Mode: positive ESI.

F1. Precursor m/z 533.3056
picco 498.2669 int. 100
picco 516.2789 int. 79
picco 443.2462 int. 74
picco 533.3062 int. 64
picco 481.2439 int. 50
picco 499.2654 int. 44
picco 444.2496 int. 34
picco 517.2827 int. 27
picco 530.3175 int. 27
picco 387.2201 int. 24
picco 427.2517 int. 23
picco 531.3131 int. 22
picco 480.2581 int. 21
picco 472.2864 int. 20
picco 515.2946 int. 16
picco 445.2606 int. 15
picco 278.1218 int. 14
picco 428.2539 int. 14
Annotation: Precursor loses NH3 to 516.2789, H2O to 515.2946, H2O + NH3 to 498.2669. Observed at 203 s.

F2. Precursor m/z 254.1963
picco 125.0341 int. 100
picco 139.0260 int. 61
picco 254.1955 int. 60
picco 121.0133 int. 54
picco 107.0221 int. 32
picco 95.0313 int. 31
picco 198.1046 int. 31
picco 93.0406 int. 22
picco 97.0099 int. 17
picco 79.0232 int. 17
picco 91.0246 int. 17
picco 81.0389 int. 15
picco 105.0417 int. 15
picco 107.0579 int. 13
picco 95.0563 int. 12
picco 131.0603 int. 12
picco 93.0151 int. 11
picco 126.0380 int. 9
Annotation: Unknown. Observed at 211 s.

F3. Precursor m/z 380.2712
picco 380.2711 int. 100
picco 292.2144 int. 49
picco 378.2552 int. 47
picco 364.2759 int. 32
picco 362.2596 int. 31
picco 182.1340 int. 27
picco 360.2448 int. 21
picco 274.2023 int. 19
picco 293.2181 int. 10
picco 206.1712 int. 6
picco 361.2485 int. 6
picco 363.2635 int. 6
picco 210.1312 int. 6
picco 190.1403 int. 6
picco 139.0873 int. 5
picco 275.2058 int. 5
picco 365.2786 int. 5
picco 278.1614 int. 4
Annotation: Precursor loses H2O to 362.2596. Fragments with one fitting formula: 139.0873 C7H11N2O+. Observed at 212 s.

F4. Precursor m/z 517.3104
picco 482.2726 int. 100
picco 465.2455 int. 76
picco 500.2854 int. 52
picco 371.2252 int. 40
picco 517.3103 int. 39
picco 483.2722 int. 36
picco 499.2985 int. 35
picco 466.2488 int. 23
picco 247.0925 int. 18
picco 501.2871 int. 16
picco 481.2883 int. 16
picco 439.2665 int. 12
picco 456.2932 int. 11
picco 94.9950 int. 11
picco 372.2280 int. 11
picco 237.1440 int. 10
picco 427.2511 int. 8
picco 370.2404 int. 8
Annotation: Precursor loses H2O to 499.2985, H2O + NH3 to 482.2726, 2 H2O to 481.2883. Observed at 213 s.

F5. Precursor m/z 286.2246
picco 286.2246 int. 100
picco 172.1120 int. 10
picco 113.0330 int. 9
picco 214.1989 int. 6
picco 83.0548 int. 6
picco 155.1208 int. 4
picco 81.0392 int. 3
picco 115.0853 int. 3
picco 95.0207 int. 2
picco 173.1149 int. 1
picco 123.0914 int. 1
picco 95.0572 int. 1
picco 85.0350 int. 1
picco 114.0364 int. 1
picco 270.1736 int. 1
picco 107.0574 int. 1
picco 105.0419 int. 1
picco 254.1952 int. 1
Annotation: Fragments with one fitting formula: 123.0914 C7H11N2+. Observed at 214 s.

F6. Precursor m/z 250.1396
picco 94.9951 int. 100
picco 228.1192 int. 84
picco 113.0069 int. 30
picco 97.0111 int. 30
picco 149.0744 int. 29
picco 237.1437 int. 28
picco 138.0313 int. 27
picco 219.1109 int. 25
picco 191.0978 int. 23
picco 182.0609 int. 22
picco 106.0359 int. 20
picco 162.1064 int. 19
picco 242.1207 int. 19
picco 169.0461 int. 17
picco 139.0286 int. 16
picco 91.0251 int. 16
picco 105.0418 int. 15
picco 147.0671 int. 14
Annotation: No annotation. Observed at 214 s.

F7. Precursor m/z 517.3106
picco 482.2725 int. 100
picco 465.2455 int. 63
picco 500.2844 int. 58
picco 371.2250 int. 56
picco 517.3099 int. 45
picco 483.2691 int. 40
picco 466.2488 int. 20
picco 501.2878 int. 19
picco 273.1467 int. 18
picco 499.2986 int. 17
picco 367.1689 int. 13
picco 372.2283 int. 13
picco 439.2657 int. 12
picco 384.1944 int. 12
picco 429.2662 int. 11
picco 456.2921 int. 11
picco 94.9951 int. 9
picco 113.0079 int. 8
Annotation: Precursor loses NH3 to 500.2844, H2O to 499.2986, H2O + NH3 to 482.2725. Observed at 218 s.

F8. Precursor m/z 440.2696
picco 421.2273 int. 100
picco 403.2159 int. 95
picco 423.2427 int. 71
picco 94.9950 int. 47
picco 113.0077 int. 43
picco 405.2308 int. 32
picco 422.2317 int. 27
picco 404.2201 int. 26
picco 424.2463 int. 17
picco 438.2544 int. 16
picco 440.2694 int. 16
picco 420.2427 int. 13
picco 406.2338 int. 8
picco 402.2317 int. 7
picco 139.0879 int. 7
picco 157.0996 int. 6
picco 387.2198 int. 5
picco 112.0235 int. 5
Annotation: Precursor loses NH3 to 423.2427, H2O + NH3 to 405.2308. Formula candidates: C20H42NO7S+, score 0.45. Observed at 218 s.

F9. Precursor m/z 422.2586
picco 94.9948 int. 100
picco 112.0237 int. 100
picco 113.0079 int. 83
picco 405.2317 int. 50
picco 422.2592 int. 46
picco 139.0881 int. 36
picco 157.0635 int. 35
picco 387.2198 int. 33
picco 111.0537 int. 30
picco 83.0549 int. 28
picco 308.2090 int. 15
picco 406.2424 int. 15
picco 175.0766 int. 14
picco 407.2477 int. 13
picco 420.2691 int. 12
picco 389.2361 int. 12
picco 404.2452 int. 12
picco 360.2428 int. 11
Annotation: Precursor loses NH3 to 405.2317, H2O + NH3 to 387.2198. Observed at 219 s.

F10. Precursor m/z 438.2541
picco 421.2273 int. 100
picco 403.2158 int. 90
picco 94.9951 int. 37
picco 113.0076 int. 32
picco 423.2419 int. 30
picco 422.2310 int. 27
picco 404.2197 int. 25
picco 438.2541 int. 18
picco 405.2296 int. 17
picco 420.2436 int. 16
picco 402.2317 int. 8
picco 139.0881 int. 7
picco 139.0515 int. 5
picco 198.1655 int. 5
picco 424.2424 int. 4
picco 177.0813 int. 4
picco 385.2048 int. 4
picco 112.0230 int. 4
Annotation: Best ion formula, uncertain: C21H36N5O3S+. Estimated probability 0.56. Observed at 222 s.
Peak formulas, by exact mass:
438.2541 precursor
421.2273 C21H33N4O3S+
420.2436 C21H34N5O2S+
403.2158 C21H31N4O2S+
402.2317 C21H32N5OS+
94.9951 C5H3S+

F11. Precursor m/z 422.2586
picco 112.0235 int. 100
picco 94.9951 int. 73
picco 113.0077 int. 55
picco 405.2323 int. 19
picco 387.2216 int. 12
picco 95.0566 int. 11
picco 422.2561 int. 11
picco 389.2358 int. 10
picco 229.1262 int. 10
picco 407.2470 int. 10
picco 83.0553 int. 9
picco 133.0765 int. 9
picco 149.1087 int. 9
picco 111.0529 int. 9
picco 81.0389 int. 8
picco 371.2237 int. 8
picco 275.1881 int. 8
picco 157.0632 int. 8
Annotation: Precursor loses NH3 to 405.2323, H2O + NH3 to 387.2216. Fragments with one fitting formula: 133.0765 C8H9N2+. Formula candidates: C20H40NO6S+, score 0.49. Observed at 222 s.

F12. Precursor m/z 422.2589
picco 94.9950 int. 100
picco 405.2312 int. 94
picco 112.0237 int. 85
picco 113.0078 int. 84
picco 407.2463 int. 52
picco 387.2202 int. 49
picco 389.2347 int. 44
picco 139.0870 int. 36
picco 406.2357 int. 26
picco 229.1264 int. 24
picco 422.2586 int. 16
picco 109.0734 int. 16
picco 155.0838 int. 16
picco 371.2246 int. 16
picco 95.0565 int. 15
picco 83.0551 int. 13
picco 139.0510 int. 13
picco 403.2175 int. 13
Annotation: Precursor loses NH3 to 405.2312, H2O + NH3 to 387.2202. Fragments with one fitting formula: 139.0870 C7H11N2O+. Formula candidates: C20H40NO6S+, score 0.25. Observed at 223 s.

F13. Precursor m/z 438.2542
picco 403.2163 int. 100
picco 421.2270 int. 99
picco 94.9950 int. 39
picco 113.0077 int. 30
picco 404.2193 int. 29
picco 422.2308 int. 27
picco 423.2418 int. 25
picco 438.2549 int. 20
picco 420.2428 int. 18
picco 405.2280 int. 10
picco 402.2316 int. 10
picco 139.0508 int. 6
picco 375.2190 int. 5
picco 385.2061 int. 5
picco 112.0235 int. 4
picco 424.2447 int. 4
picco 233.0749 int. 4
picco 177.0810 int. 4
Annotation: Best ion formula, uncertain: C21H36N5O3S+. Estimated probability 0.56. Observed at 225 s.
Peak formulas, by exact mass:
438.2549 precursor
421.2270 C21H33N4O3S+
420.2428 C21H34N5O2S+
403.2163 C21H31N4O2S+
402.2316 C21H32N5OS+
385.2061 C21H29N4OS+
233.0749 C12H13N2OS+
139.0508 C6H7N2O2+
94.9950 C5H3S+

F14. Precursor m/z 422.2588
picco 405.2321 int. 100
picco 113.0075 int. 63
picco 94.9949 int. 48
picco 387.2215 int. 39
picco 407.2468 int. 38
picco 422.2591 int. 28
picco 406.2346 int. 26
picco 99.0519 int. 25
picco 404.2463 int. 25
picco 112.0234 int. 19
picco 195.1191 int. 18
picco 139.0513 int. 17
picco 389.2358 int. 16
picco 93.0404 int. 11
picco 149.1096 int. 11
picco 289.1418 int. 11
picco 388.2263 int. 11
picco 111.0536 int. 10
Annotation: Precursor loses NH3 to 405.2321, H2O to 404.2463, H2O + NH3 to 387.2215. Formula candidates: C20H40NO6S+, score 0.35. Observed at 228 s.

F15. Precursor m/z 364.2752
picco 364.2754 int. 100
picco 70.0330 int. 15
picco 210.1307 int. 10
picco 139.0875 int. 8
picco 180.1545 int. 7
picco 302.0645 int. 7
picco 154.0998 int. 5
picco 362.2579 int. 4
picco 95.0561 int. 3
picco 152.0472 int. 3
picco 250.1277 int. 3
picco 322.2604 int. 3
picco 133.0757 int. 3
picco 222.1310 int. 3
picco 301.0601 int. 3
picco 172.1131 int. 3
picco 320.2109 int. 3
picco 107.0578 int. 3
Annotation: Fragments with one fitting formula: 139.0875 C7H11N2O+, 133.0757 C8H9N2+. Observed at 229 s.

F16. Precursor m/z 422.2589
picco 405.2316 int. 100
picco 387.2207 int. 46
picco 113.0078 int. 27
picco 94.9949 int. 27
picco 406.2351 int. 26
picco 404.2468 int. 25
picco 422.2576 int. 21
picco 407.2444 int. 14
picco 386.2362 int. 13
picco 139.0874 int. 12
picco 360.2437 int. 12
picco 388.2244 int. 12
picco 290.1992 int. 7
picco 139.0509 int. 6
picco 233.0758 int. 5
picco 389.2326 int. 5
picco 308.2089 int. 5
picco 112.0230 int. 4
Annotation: Precursor loses NH3 to 405.2316, H2O to 404.2468, H2O + NH3 to 387.2207, 2 H2O to 386.2362. Fragments with one fitting formula: 139.0874 C7H11N2O+. Formula candidates: C21H36N5O2S+, score 0.11; C23H37ClN3O2+, score 0.09. Observed at 232 s.

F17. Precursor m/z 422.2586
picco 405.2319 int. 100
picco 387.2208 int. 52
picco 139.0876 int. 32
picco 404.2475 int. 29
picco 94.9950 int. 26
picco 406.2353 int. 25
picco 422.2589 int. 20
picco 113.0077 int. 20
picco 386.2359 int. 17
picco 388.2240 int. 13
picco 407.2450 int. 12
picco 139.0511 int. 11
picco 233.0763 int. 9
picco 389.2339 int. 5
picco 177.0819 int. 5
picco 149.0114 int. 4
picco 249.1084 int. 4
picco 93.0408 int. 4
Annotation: Precursor loses NH3 to 405.2319, H2O to 404.2475, H2O + NH3 to 387.2208, 2 H2O to 386.2359. Observed at 233 s.

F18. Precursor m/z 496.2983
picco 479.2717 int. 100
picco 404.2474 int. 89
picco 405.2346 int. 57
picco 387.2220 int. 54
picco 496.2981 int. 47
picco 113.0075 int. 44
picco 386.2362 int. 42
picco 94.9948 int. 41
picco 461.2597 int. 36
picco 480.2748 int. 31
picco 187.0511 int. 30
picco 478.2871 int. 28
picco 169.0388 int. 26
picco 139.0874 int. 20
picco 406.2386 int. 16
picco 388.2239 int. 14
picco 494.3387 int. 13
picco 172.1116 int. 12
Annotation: Precursor loses NH3 to 479.2717, H2O to 478.2871, H2O + NH3 to 461.2597, C3H9NO2 to 405.2346. Fragments with one fitting formula: 172.1116 C12H14N+, 139.0874 C7H11N2O+. Observed at 234 s.

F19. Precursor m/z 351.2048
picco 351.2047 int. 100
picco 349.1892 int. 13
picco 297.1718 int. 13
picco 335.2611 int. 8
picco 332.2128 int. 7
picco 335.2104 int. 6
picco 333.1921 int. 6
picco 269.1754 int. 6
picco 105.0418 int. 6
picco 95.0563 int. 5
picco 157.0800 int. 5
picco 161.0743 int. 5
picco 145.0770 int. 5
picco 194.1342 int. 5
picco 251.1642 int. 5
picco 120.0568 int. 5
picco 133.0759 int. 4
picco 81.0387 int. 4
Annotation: Precursor loses H2O to 333.1921, 3 H2O to 297.1718. Fragments with one fitting formula: 133.0759 C8H9N2+. Observed at 236 s.

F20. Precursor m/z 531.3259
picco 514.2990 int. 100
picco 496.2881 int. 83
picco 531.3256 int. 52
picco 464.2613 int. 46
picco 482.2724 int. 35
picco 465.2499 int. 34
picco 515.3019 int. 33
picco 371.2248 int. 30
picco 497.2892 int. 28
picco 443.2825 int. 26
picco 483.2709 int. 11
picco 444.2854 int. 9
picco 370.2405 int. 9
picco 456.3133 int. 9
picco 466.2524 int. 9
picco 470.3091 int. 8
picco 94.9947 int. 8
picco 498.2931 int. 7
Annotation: Precursor loses NH3 to 514.2990, H2O + NH3 to 496.2881. Observed at 238 s.

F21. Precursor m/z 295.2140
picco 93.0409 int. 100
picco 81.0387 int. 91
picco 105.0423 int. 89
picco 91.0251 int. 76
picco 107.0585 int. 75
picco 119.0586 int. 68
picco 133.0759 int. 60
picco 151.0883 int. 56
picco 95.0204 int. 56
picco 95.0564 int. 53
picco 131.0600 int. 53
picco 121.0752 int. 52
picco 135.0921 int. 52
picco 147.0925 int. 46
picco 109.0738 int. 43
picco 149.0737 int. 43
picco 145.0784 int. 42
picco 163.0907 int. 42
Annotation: Fragments with one fitting formula: 135.0921 C8H11N2+, 133.0759 C8H9N2+, 131.0600 C8H7N2+, 121.0752 C7H9N2+. Observed at 240 s.

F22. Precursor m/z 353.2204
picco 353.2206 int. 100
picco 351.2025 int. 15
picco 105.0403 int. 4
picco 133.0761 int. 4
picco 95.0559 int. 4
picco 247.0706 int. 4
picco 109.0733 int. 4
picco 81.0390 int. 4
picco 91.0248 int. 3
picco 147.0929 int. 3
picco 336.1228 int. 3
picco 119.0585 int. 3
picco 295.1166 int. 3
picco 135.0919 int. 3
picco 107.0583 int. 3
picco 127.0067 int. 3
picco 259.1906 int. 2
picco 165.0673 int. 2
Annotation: Best ion formula, uncertain: C20H30N2NaO2+. This scan alone may not settle the call. Observed at 241 s.

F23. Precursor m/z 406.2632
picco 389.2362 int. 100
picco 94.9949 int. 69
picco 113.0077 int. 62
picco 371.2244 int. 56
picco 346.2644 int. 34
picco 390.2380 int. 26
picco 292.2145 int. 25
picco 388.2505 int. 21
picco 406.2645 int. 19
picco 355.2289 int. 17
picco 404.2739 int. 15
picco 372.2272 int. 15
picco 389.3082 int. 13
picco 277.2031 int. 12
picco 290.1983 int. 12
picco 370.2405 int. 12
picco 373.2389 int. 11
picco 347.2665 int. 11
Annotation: Precursor loses NH3 to 389.2362, H2O to 388.2505, H2O + NH3 to 371.2244, 2 H2O to 370.2405. Observed at 241 s.

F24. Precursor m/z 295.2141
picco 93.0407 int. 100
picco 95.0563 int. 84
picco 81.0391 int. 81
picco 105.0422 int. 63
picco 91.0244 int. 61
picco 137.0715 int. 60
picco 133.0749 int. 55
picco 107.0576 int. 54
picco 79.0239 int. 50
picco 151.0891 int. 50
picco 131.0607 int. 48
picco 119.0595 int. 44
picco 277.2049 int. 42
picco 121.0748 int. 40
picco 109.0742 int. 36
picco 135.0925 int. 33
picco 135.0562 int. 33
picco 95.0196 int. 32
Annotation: Fragments with one fitting formula: 131.0607 C8H7N2+, 119.0595 C7H7N2+. Observed at 241 s.

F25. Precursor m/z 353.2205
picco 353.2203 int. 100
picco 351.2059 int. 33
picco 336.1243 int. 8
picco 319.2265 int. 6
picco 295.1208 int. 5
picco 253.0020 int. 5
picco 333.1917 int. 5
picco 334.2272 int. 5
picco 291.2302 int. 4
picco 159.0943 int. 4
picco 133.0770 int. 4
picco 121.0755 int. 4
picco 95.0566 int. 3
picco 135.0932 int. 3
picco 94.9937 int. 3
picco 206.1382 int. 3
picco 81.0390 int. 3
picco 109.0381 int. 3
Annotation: Best ion formula, uncertain: C20H30N2NaO2+. This scan alone may not settle the call. Observed at 242 s.

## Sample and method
Sample origin: Clitocybe fragrans
Instrument: impact HD
Setting: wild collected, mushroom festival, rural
Extract: methanol
Material: mushroom fruiting body tissue
Project: Mount Pisgah Mushrooms 2019 Samples
